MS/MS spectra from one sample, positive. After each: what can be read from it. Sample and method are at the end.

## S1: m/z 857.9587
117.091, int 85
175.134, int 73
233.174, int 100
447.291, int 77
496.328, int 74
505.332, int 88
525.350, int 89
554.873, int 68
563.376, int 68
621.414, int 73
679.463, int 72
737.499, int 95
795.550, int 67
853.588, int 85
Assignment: Small ions: 117.091 C6H13O2+. Retention time: 10.3 min.

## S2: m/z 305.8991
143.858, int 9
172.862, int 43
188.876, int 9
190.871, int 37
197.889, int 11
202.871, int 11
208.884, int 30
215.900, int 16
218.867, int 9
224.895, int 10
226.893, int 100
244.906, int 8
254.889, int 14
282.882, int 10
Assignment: Reads as inorganic or metal-containing ion. Retention time: 12.3 min.

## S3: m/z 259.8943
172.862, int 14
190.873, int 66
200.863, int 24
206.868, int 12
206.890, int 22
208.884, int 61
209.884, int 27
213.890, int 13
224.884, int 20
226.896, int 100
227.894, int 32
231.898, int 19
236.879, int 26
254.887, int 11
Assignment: Reads as inorganic or metal-containing ion. Retention time: 12.3 min.

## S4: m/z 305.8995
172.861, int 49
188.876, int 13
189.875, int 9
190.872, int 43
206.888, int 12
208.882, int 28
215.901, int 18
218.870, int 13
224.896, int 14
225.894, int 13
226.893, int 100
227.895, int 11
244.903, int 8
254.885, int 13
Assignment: Reads as inorganic or metal-containing ion. Retention time: 12.3 min.

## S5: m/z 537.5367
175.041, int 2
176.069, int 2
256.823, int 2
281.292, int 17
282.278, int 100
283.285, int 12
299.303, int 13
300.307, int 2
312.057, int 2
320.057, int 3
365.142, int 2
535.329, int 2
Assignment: Likely formula C34H68N2O2 ([M+H]+, ion C34H69N2O2+). This scan alone may not settle the call. Retention time: 11.1 min.
Chance of each structure for C34H68N2O2 [M+H]+: 0.41 N-[2-(hexadecanoylamino)ethyl]hexadecanamide, CCCCCCCCCCCCCCCC(=O)NCCNC(=O)CCCCCCCCCCCCCCC; 0.59 not listed
Assigned peaks: 282.278: C18H36NO+

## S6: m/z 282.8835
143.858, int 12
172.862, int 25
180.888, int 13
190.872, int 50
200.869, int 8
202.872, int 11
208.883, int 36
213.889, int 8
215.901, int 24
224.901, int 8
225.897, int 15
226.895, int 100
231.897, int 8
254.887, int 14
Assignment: Reads as inorganic or metal-containing ion. Retention time: 12.4 min.

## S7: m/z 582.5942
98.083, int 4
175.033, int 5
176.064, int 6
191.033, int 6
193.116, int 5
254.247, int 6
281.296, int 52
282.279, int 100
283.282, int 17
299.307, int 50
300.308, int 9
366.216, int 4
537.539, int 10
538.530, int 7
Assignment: Tentatively N-[2-(hexadecanoylamino)ethyl]octadecanamide, CCCCCCCCCCCCCCCCCC(=O)NCCNC(=O)CCCCCCCCCCCCCCC or a related isomer (C36H72N2O2, [M+NH4]+). Retention time: 11.1 min.

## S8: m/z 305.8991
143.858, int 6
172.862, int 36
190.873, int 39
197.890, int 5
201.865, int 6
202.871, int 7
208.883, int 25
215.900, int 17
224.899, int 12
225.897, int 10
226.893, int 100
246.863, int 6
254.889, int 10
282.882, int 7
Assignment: Reads as inorganic or metal-containing ion. Retention time: 12.4 min.

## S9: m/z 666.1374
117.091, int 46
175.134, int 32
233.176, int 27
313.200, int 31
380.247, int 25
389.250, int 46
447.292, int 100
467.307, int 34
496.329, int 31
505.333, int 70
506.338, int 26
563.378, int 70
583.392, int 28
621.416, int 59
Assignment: Small ions: 117.091 C6H13O2+. Retention time: 10.3 min.

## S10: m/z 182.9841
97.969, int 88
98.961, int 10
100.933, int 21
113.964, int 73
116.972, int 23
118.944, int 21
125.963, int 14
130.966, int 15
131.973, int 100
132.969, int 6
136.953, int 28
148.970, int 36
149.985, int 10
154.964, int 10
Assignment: Reads as inorganic or metal-containing ion. Retention time: 12.4 min.

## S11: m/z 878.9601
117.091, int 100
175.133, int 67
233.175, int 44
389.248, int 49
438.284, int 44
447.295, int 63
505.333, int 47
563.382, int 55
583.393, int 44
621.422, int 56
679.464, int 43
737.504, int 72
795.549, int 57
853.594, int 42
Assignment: Small ions: 117.091 C6H13O2+. Retention time: 11.0 min.

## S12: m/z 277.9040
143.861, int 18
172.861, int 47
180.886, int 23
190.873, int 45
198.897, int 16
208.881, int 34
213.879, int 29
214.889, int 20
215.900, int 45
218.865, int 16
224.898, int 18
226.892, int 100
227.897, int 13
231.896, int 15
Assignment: Reads as inorganic or metal-containing ion. Retention time: 12.4 min.

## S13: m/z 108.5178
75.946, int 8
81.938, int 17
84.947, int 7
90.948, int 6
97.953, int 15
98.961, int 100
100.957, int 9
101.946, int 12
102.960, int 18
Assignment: Reads as inorganic or metal-containing ion. Retention time: 12.2 min.

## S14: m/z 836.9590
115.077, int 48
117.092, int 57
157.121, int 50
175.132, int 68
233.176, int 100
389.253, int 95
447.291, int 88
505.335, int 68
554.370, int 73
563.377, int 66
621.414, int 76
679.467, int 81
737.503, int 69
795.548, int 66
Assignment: Small ions: 117.092 C6H13O2+. Retention time: 10.1 min.

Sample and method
Source: Mus musculus
Acquired on: impact
Health: healthy
Method: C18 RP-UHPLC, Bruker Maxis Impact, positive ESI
Material: caecum tissue
Extract: methanol-water (1:1)
Project: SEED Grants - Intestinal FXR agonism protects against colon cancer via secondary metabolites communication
